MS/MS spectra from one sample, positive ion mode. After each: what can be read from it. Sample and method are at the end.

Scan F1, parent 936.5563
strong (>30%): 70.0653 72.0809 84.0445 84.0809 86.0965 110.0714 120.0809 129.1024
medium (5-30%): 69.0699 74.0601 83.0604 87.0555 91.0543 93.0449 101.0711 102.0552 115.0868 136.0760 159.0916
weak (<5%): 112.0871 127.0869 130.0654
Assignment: By mass alone: 159.0916 C10H11N2+, 136.0760 C8H10NO+, 129.1024 C6H13N2O+, 120.0809 C8H10N+, 115.0868 C5H11N2O+, 110.0714 C5H8N3+, 102.0552 C4H8NO2+, 101.0711 C4H9N2O+, 93.0449 C5H5N2+, 91.0543 C7H7+, 87.0555 C3H7N2O+, 86.0965 C5H12N+, 84.0809 C5H10N+, 84.0445 C4H6NO+, 83.0604 C4H7N2+, 74.0601 C3H8NO+, 72.0809 C4H10N+, 70.0653 C4H8N+, 69.0699 C5H9+. Possible markers: 136.0760 (tyrosine immonium), 120.0809 (phenylalanine immonium), 110.0714 (histidine immonium). Retention 6.0 min.

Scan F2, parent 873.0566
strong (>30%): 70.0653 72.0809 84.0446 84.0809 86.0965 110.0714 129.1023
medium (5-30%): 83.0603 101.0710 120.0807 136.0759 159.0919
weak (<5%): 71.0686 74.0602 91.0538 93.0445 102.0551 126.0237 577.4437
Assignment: By mass alone: 159.0919 C10H11N2+, 136.0759 C8H10NO+, 129.1023 C6H13N2O+, 120.0807 C8H10N+, 110.0714 C5H8N3+, 101.0710 C4H9N2O+, 86.0965 C5H12N+, 84.0809 C5H10N+, 84.0446 C4H6NO+, 83.0603 C4H7N2+, 72.0809 C4H10N+, 70.0653 C4H8N+. Possible markers: 136.0759 (tyrosine immonium), 120.0807 (phenylalanine immonium), 110.0714 (histidine immonium). Retention 6.2 min.

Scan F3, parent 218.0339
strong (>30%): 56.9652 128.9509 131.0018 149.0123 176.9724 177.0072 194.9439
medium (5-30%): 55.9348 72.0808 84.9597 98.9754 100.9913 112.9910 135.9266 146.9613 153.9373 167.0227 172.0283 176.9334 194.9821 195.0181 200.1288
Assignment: Precursor loses CH2O2 to 172.0283. Retention 6.5 min.

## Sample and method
Sample origin: Mus musculus
Instrument: Q Exactive
Study design: Mouse large intestine, cecum and colon content extracts were profiled by untargeted LC-MS/MS to map gut metabolites in Chagas disease. Infected and uninfected mice were sampled at 12 and 89 days post infection, at several positions along the large intestine.
Preparation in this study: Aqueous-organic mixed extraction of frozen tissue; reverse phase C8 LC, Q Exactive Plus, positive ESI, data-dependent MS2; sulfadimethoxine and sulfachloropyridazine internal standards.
Time: 12 days post infection
Health: healthy
Treatment: uninfected control
Material: cecum tissue
Method: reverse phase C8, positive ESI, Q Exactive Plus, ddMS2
Dataset: Mice GIMap Large-Intestine Positive
Repository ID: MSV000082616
